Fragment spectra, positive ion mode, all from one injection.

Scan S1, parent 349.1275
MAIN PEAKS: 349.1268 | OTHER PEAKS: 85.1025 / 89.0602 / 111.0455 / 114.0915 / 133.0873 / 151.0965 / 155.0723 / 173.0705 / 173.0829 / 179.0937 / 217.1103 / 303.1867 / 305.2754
Low-mass fragments fit 89.0602 C4H9O2+, 85.1025 C6H13+. Formula: undetermined. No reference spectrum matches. Retention 473 s.

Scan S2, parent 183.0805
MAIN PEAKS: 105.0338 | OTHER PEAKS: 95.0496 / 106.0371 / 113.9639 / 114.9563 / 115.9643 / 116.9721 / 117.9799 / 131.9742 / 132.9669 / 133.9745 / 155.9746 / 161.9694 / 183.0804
Likely Benzophenone, O=C(c1ccccc1)c1ccccc1 (C13H10O, [M+H]+). Likely class: Benzene and substituted derivatives. Retention 479 s.
Candidates for C13H10O [M+H]+, with the chance of each: Benzophenone, O=C(c1ccccc1)c1ccccc1 78%; none of these 22%
Fragment ions: 183.0804 = C13H11O+ (precursor); 105.0338 = C7H5O+ benzoyl; 95.0496 = C6H7O+

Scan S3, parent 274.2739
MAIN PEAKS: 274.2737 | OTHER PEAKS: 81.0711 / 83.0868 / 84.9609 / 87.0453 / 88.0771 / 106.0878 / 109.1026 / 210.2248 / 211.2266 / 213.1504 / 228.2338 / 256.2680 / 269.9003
Ion formula C16H36NO2+; adduct and structure open. This scan alone may not settle the call. Retention 462 s.
Fragment ions: 274.2737 = C16H36NO2+ (precursor); 228.2338 = C14H30NO+; 210.2248 = C14H28N+; 109.1026 = C8H13+; 87.0453 = C4H7O2+; 83.0868 = C6H11+; 81.0711 = C6H9+

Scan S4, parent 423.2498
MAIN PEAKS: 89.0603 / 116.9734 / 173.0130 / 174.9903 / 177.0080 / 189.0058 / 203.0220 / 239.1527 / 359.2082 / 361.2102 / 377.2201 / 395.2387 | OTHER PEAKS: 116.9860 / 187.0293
Low-mass fragments fit 89.0603 C4H9O2+. Formula: undetermined. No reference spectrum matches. Retention 466 s.

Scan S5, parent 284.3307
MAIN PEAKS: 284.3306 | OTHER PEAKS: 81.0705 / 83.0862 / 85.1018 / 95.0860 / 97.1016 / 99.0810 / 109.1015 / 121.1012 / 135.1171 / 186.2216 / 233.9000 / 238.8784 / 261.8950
Low-mass fragments fit 85.1018 C6H13+, 83.0862 C6H11+. Formula: undetermined. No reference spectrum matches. Retention 463 s.

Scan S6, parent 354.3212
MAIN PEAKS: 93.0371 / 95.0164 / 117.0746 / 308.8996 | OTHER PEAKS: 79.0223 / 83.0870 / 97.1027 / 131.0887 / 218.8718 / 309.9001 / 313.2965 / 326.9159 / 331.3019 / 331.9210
Low-mass fragments fit 97.1027 C7H13+, 83.0870 C6H11+. Formula: undetermined. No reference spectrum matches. Retention 470 s.

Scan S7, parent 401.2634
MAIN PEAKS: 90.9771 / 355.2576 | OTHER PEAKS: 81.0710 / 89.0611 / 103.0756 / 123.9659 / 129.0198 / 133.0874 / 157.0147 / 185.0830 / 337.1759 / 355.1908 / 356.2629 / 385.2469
Neutral losses: CH2O2 to 355.2576. Low-mass fragments fit 89.0611 C4H9O2+, 81.0710 C6H9+. Formula: undetermined. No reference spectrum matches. Retention 496 s.

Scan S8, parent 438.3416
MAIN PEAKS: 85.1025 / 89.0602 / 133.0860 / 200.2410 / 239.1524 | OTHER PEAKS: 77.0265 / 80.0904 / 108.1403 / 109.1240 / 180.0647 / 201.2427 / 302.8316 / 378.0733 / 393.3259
Low-mass fragments fit 89.0602 C4H9O2+, 85.1025 C6H13+. Formula candidates: C22H48NO7+ 0.22. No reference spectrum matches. Retention 487 s.

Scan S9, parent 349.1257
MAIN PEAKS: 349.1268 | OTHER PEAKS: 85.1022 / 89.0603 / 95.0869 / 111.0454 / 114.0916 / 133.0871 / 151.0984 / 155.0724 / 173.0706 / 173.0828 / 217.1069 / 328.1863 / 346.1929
Low-mass fragments fit 95.0869 C7H11+, 89.0603 C4H9O2+, 85.1022 C6H13+. Formula candidates: C13H21N2O9+ 0.29. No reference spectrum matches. Retention 494 s.

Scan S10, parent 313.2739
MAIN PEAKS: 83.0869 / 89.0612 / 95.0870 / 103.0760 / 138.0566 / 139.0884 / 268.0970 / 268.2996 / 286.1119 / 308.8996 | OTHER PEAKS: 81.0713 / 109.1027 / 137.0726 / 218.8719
Tentative composition C19H37O3+. This scan alone may not settle the call. Retention 463 s.

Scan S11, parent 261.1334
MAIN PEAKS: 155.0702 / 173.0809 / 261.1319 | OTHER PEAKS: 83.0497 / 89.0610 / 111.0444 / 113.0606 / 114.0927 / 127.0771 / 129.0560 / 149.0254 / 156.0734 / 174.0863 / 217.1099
Reads as magnesium adduct ion (MgC12H19N3O2+). Retention 500 s.

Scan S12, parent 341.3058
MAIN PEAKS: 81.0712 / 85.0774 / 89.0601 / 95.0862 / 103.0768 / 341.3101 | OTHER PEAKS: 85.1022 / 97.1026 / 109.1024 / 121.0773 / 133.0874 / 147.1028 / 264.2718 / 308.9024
Ion formula C21H41O3+; adduct and structure open. Retention 514 s.
Fragment ions: 341.3101 = C21H41O3+ (precursor); 147.1028 = C7H15O3+; 109.1024 = C8H13+; 103.0768 = C5H11O2+; 97.1026 = C7H13+; 95.0862 = C7H11+; 85.1022 = C6H13+; 81.0712 = C6H9+

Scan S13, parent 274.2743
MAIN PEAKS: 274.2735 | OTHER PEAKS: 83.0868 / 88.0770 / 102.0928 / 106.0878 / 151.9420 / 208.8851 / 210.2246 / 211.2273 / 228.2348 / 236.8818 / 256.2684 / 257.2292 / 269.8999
Ion formula C16H36NO2+; adduct and structure open. This scan alone may not settle the call. Retention 512 s.
Fragment ions: 274.2735 = C16H36NO2+ (precursor); 228.2348 = C14H30NO+; 210.2246 = C14H28N+; 83.0868 = C6H11+

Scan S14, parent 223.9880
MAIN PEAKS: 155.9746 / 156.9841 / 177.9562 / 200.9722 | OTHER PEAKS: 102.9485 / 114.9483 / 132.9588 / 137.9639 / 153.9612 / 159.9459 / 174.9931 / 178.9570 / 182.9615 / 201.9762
Reads as inorganic or metal-containing ion. Retention 511 s.

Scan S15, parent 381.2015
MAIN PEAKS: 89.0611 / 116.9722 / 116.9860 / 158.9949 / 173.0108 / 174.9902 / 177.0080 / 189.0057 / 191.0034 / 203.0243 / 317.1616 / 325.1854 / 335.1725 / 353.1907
Low-mass fragments fit 89.0611 C4H9O2+. Formula: undetermined. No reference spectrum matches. Retention 470 s.

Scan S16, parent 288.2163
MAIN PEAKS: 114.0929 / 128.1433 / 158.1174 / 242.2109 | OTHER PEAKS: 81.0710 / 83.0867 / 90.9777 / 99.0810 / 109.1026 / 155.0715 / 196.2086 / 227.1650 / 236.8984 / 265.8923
Neutral losses: CH2O2 to 242.2109. Formula candidates: C15H30NO4+ 0.85. The first would be C15H29NO4 as [M+H]+. If C15H30NO4+: fragment formulas: 242.2109 C14H28NO2+, 227.1650 C13H23O3+, 196.2086 C13H26N+, 158.1174 C8H16NO2+, 155.0715 C8H11O3+, 128.1433 C8H18N+, 114.0929 C6H12NO+, 109.1026 C8H13+, 99.0810 C6H11O+, 83.0867 C6H11+, 81.0710 C6H9+. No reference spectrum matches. Retention 480 s.

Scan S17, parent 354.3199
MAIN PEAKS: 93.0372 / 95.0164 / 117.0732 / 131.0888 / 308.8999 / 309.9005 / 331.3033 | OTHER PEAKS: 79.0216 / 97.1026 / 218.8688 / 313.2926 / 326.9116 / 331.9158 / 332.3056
Low-mass fragments fit 97.1026 C7H13+. Formula: undetermined. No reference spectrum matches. Retention 501 s.

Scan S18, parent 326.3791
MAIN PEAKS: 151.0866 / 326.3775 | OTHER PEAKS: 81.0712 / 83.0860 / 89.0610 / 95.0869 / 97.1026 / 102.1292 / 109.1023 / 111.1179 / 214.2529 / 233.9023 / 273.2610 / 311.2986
Low-mass fragments fit 111.1179 C8H15+, 109.1023 C8H13+, 102.1292 C6H16N+, 97.1026 C7H13+, 95.0869 C7H11+, 89.0610 C4H9O2+, 83.0860 C6H11+, 81.0712 C6H9+. Formula: undetermined. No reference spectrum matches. Retention 483 s.

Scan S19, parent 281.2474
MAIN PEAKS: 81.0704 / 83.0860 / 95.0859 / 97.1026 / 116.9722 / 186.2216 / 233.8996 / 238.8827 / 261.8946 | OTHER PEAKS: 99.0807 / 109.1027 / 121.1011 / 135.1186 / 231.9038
Ion formula C18H33O2+; adduct and structure open. This scan alone may not settle the call. Much of the strong signal is not assigned to this ion. Retention 480 s.

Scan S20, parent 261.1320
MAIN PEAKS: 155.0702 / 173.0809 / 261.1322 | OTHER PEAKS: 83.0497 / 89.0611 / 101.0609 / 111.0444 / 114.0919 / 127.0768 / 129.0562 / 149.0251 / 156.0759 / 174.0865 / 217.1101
Reads as magnesium adduct ion (MgC12H19N3O2+). Retention 465 s.

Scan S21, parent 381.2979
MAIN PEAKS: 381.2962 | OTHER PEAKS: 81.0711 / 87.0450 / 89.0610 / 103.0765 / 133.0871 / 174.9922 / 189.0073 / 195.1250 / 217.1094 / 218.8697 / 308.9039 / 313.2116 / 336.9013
Tentative composition C21H42NaO4+. This scan alone may not settle the call. Retention 509 s.

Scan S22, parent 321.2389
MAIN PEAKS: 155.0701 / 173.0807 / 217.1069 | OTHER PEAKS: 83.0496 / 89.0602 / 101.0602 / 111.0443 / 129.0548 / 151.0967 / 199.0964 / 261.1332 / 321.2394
Tentative composition C18H34NaO3+. This scan alone may not settle the call. Much of the strong signal is not assigned to this ion. Retention 495 s.

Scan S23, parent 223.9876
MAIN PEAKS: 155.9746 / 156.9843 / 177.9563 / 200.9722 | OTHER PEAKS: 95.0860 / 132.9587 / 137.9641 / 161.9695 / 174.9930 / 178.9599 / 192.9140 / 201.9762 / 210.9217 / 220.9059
Reads as inorganic or metal-containing ion. Retention 469 s.

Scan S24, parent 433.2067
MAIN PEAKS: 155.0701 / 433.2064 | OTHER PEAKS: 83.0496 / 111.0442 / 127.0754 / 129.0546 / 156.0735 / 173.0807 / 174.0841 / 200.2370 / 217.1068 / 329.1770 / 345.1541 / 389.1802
Tentatively 1,4,7,14,17,20-hexaoxacyclohexacosane-8,13,21,26-tetrone, O=C1CCCCC(=O)OCCOCCOC(=O)CCCCC(=O)OCCOCCO1 (C20H32O10, [M+H]+). Retention 493 s.
Candidates for C20H32O10 [M+H]+, with the chance of each: 1,4,7,14,17,20-hexaoxacyclohexacosane-8,13,21,26-tetrone, O=C1CCCCC(=O)OCCOCCOC(=O)CCCCC(=O)OCCOCCO1 67%; none of these 33%
Fragment ions: 433.2064 = C20H33O10+ (precursor); 389.1802 = C18H29O9+; 217.1068 = C10H17O5+; 173.0807 = C8H13O4+; 155.0701 = C8H11O3+; 129.0546 = C6H9O3+; 127.0754 = C7H11O2+; 111.0442 = C6H7O2+; 83.0496 = C5H7O+

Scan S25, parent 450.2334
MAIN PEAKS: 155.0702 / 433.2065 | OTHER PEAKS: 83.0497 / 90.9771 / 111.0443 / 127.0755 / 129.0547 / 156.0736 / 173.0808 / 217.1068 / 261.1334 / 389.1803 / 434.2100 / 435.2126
Likely 1,4,7,14,17,20-hexaoxacyclohexacosane-8,13,21,26-tetrone, O=C1CCCCC(=O)OCCOCCOC(=O)CCCCC(=O)OCCOCCO1 (C20H32O10, [M+NH4]+). Likely class: Carboxylic acids and derivatives. Retention 500 s.
Candidates for C20H32O10 [M+NH4]+, with the chance of each: 1,4,7,14,17,20-hexaoxacyclohexacosane-8,13,21,26-tetrone, O=C1CCCCC(=O)OCCOCCOC(=O)CCCCC(=O)OCCOCCO1 74%; none of these 26%
Fragment ions: 433.2065 = C20H33O10+; 389.1803 = C18H29O9+; 217.1068 = C10H17O5+; 173.0808 = C8H13O4+; 155.0702 = C8H11O3+; 129.0547 = C6H9O3+; 111.0443 = C6H7O2+; 83.0497 = C5H7O+

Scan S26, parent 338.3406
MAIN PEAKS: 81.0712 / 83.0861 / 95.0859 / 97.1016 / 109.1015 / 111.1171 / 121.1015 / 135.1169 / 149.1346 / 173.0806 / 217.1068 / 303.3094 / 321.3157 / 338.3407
Ion formula C22H44NO+; adduct and structure open. Retention 485 s.
Fragment ions: 338.3407 = C22H44NO+ (precursor); 321.3157 = C22H41O+; 303.3094 = C22H39+; 149.1346 = C11H17+; 135.1169 = C10H15+; 121.1015 = C9H13+; 111.1171 = C8H15+; 109.1015 = C8H13+; 97.1016 = C7H13+; 95.0859 = C7H11+; 83.0861 = C6H11+; 81.0712 = C6H9+

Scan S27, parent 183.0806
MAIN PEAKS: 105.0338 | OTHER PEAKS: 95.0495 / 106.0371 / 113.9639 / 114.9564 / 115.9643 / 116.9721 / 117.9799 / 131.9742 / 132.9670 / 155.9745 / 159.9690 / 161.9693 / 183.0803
Likely Benzophenone, O=C(c1ccccc1)c1ccccc1 (C13H10O, [M+H]+). Retention 502 s.
Candidates for C13H10O [M+H]+, with the chance of each: Benzophenone, O=C(c1ccccc1)c1ccccc1 78%; none of these 22%
Fragment ions: 183.0803 = C13H11O+ (precursor); 105.0338 = C7H5O+ benzoyl; 95.0495 = C6H7O+

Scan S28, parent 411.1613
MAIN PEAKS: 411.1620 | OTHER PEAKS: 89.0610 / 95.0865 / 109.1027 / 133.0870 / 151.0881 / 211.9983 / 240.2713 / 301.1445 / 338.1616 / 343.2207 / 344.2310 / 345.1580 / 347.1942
Ion formula C18H28NaO9+; adduct and structure open. This ion alone may not settle the call. Retention 493 s.

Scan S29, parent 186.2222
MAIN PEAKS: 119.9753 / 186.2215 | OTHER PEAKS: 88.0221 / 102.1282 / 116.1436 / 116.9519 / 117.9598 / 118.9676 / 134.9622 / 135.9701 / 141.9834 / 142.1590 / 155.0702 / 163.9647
Tentative composition C12H28N+. This scan alone may not settle the call. Retention 483 s.

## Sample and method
Acquired on: Q Exactive
Study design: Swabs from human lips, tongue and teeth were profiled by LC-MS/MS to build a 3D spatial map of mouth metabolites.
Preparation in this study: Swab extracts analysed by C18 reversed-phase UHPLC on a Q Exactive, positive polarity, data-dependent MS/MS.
Method: C18 RP-UHPLC, Q Exactive, positive mode
Run type: standard
Data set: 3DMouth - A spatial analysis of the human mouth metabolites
